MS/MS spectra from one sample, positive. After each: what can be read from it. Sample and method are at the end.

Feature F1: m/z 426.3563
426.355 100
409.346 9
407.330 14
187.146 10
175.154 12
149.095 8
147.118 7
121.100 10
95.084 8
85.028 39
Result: Ion formula C25H48NO4+; adduct and structure open. This scan alone may not settle the call. RT = 490 s

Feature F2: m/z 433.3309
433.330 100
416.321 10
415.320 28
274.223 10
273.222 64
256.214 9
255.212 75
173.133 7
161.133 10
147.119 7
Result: Ion formula C27H45O4+; adduct and structure open. This scan alone may not settle the call. RT = 492 s

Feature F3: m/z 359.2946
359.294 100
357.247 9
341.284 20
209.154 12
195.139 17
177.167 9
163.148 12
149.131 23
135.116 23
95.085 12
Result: Tentatively Lithocholic acid, CC(CCC(=O)O)C1CCC2C3CCC4CC(O)CCC4(C)C3CCC12C (C24H40O3, [M+H-H2O]+). Class: Steroids and steroid derivatives. (p = 0.51). RT = 484 s.
Fragment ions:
359.294 precursor
341.284 C24H37O+ (loss of H2O)
209.154 C13H21O2+
163.148 C12H19+
135.116 C10H15+
95.085 C7H11+
Possible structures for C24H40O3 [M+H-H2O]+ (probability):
0.51 Lithocholic acid, CC(CCC(=O)O)C1CCC2C3CCC4CC(O)CCC4(C)C3CCC12C
0.04 CC(CCC(=O)O)C1CCC2C3CCC4(O)CCCCC4(C)C3CCC12C
0.04 CC(CCC(=O)O)C1CCC2C3CCC4CCCC(O)C4(C)C3CCC12C
0.41 none of these

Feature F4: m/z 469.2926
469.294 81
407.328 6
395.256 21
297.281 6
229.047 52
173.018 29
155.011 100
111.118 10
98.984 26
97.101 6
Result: Ion formula probably C22H46O8P+. This scan alone may not settle the call. (p = 0.70). RT = 490 s.
Fragment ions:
469.294 precursor
395.256 C19H40O6P+ (loss of C3H6O2)
229.047 C6H14O7P+
155.011 C3H8O5P+
98.984 H4O4P+
97.101 C7H13+

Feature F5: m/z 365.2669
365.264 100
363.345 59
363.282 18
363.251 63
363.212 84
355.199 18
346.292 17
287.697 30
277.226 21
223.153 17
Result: Ion formula probably C20H38NaO4+. Another ion of the same compound would help confirm this. Some main peaks are unassigned, so the spectrum may be mixed. RT = 489 s

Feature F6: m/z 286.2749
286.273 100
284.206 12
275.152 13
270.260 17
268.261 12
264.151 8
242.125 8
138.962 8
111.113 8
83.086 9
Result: Ion formula probably C17H36NO2+. RT = 486 s

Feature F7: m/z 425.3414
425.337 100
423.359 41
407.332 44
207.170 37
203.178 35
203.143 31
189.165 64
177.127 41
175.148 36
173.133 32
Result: Mass differences fit H2O to 407.332. By mass alone: 173.133 C13H17+. RT = 492 s

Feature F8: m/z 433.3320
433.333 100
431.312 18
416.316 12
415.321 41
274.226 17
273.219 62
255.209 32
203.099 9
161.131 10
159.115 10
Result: Ion C27H45O4+, likely [M+H]+ of C27H44O4; structure open. (p = 0.79). RT = 482 s.
Fragment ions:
433.333 precursor
415.321 C27H43O3+ (loss of H2O)
273.219 C19H29O+
255.209 C19H27+
Possible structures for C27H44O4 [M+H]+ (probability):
0.15 CC1COC(C2(O)OC3CC4C5CCC6CC(O)CCC6(C)C5CCC4(C)C3C2C)C1
0.10 CC1COC2(OC3CC4C5CCC6CC(O)CCC6(C)C5CCC4(C)C3C2C)C1CO
0.06 CC1COC2(OC3CC4C5CCC6CC(O)CCC6(C)C5CCC4(C)C3C2C)C(O)C1
0.04 Barbourgenin, CC1C2C(CC3C4CCC5CC(O)CCC5(C)C4CCC32C)OC12CCC(CO)CO2
0.65 none of these

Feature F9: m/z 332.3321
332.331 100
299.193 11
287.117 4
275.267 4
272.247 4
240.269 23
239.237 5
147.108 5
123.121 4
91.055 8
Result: Ion formula probably C23H42N+. RT = 494 s

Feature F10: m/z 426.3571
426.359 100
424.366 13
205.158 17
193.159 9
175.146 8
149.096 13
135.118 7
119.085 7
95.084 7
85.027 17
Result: Ion formula probably C25H48NO4+. RT = 489 s

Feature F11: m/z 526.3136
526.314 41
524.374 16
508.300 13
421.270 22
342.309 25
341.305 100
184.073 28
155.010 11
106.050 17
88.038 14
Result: A weak lead: LPS 18:0, C24H48NO9P, [M+H]+. (p = 0.55). RT = 497 s.
Fragment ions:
526.314 precursor
508.300 C24H47NO8P+ (loss of H2O)
421.270 C21H42O6P+
341.305 C21H41O3+
184.073 C5H15NO4P+
155.010 C3H8O5P+
106.050 C3H8NO3+
88.038 C3H6NO2+

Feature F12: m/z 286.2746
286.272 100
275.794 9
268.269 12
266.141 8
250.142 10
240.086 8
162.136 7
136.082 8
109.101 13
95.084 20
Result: Ion formula probably C17H36NO2+. RT = 497 s

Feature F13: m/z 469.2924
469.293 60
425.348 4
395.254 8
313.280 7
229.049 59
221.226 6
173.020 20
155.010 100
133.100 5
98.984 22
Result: Likely the lipid LPG O-16:1 (C22H45O8P, [M+H]+). (p = 0.90). RT = 488 s.
Fragment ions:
469.293 precursor
395.254 C19H40O6P+ (loss of C3H6O2)
221.226 C16H29+
173.020 C3H10O6P+
155.010 C3H8O5P+
133.100 C10H13+
98.984 H4O4P+

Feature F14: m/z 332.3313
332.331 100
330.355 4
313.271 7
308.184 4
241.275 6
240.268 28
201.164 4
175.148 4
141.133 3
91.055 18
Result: Tentatively Benzyl-dimethyl-tetradecylammonium, CCCCCCCCCCCCCC[N+](C)(C)Cc1ccccc1 or a related isomer (C23H42N, [M]+). Class: Benzene and substituted derivatives. (p = 0.61). RT = 492 s.
Fragment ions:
332.331 precursor
240.268 C16H34N+ (loss of C7H8)
175.148 C13H19+
91.055 C7H7+
Possible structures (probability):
0.61 Benzyl-dimethyl-tetradecylammonium, CCCCCCCCCCCCCC[N+](C)(C)Cc1ccccc1 as [M]+
0.08 Piptamine(antibiotic), CCCCCCCCCCCCCCCN(C)Cc1ccccc1 as [M+H]+
0.04 N-benzylhexadecan-1-amine, CCCCCCCCCCCCCCCCNCc1ccccc1 as [M+H]+
0.27 none of these

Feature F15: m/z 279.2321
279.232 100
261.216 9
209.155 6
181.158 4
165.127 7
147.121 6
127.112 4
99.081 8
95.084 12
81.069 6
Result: Ion formula C18H31O2+; adduct and structure open. RT = 493 s

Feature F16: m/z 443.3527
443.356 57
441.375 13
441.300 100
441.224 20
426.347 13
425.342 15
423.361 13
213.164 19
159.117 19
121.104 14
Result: Mass differences fit H2O to 425.342. By mass alone: 159.117 C12H15+. RT = 485 s

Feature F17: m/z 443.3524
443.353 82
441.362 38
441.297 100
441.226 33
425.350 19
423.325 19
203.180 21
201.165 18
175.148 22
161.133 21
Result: Ion formula probably C29H47O3+. RT = 486 s

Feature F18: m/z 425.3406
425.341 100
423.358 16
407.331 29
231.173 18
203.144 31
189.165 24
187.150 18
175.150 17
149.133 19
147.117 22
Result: Ion formula C29H45O2+; adduct and structure open. This scan alone may not settle the call. RT = 493 s

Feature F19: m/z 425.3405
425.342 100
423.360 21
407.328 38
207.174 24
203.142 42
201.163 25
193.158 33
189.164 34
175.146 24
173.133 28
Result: Ion formula C29H45O2+; adduct and structure open. This scan alone may not settle the call. RT = 494 s

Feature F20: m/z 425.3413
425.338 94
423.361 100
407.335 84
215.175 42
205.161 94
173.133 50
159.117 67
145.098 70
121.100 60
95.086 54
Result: Ion formula probably C29H45O2+. RT = 486 s

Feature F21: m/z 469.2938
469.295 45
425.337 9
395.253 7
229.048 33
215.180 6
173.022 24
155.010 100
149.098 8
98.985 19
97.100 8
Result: A weak lead: LPG O-16:1, C22H45O8P, [M+H]+. (p = 0.57). RT = 486 s.
Fragment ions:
469.295 precursor
395.253 C19H40O6P+ (loss of C3H6O2)
229.048 C6H14O7P+
215.180 C16H23+
155.010 C3H8O5P+
98.985 H4O4P+

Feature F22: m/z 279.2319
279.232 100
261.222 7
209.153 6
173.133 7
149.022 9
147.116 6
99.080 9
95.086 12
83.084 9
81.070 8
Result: Ion formula C18H31O2+; adduct and structure open. RT = 492 s

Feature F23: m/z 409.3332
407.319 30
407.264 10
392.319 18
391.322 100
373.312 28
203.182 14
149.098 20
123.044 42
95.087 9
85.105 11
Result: Ion C25H45O4+, likely [M+H]+ of C25H44O4; structure open. Class: Fatty Acyls. This scan alone may not settle the call. (p = 0.87). RT = 484 s.
Fragment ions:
391.322 C25H43O3+ (loss of H2O)
123.044 C7H7O2+

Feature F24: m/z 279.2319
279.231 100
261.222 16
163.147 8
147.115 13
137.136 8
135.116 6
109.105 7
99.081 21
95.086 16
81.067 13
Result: Ion formula C18H31O2+; adduct and structure open. RT = 494 s

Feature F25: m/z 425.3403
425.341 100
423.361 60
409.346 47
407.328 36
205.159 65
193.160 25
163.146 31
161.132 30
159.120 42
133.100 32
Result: Ion formula C29H45O2+; adduct and structure open. RT = 485 s

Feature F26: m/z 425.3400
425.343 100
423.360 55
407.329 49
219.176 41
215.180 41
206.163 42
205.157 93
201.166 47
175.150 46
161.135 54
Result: Ion formula probably C29H45O2+. This scan alone may not settle the call. RT = 484 s

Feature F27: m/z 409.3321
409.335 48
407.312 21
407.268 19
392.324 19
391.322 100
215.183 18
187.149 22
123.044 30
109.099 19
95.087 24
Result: Ion formula probably C25H45O4+. RT = 496 s

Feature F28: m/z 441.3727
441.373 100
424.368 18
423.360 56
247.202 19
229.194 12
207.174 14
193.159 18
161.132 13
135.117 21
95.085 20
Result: Tentatively Soyaspongenol C, CC1(C)C=CC2(C)CCC3(C)C(=CCC4C5(C)CCC(O)C(C)(CO)C5CCC43C)C2C1 or a related isomer (C30H48O2, [M+H]+). Class: Prenol lipids. (p = 0.57). RT = 488 s.
Fragment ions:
441.373 precursor
424.368 C30H48O+•
423.360 C30H47O+ (loss of H2O)
229.194 C17H25+
207.174 C14H23O+
193.159 C13H21O+
161.132 C12H17+
135.117 C10H15+
95.085 C7H11+
Possible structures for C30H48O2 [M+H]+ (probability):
0.27 Soyaspongenol C, CC1(C)C=CC2(C)CCC3(C)C(=CCC4C5(C)CCC(O)C(C)(CO)C5CCC43C)C2C1
0.11 CC1(C)CCC23CCC4(C)C(CCC5C6(C)CC(=O)CC(C)(C)C6CCC54C)C2C1OC3
0.08 allobetulone, CC1(C)CCC23CCC4(C)C(CCC5C6(C)CCC(=O)C(C)(C)C6CCC54C)C2C1OC3
0.54 none of these

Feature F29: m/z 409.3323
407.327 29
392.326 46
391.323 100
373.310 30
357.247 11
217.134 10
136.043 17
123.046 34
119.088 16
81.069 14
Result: Ion formula probably C25H45O4+. RT = 485 s

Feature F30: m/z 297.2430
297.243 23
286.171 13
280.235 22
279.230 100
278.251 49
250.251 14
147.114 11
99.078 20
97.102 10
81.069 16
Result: Ion formula C18H33O3+; adduct and structure open. RT = 490 s

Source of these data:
Species: Mus musculus
Mass spectrometer: maXis
Study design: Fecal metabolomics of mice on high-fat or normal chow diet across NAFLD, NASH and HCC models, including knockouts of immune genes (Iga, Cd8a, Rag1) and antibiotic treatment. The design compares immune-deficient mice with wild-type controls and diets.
Strain: FVB
Treatment: normal chow diet
Time: 4 months
Health: no IgA
Extract: ethanol-water (9:1)
Material: feces
Method: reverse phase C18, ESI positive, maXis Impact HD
Antibiotics: none
Dataset: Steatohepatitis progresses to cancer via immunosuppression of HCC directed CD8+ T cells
